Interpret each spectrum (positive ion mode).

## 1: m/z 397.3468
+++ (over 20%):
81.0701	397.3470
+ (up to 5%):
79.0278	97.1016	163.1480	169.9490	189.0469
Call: Ion formula probably C28H45O+. RT = 575 s.
Ranked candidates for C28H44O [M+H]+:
  CC(C)CCCC(C)C1CCC2C3CC45C=CC(=O)C4CCC5(C)C3CCC12C 0.20
  C#CC(CC)CCC(C)C1CCC2C3CC=C4CC(O)CCC4(C)C3CCC12C 0.08
  Dendronesterone B, C=C(CCC(C)C1CCC2C3CCC4CC(=O)C=CC4(C)C3CCC12C)C(C)C 0.07
  campesta-3,5-dien-7-one, CC(C)C(C)CCC(C)C1CCC2C3C(=O)C=C4C=CCCC4(C)C3CCC12C 0.05
  something else 0.60
Peak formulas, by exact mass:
  81.0701 = C6H9+
  97.1016 = C7H13+
  163.1480 = C12H19+
  397.3470 = C28H45O+ (precursor)

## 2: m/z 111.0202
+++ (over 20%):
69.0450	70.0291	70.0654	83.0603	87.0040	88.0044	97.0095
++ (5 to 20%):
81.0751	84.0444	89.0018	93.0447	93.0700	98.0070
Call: No annotation. RT = 571 s

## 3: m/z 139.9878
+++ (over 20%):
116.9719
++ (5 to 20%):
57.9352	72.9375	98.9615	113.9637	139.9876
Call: Likely inorganic or metal-containing ion. RT = 570 s

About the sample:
Organism or sample type: Homo sapiens
MS platform: Q Exactive
Sample: time: 10:00 h; material: saliva; extract: 80% methanol
Data set: SEED - Saliva Dataset
Tags: saliva, human, SEED
Repository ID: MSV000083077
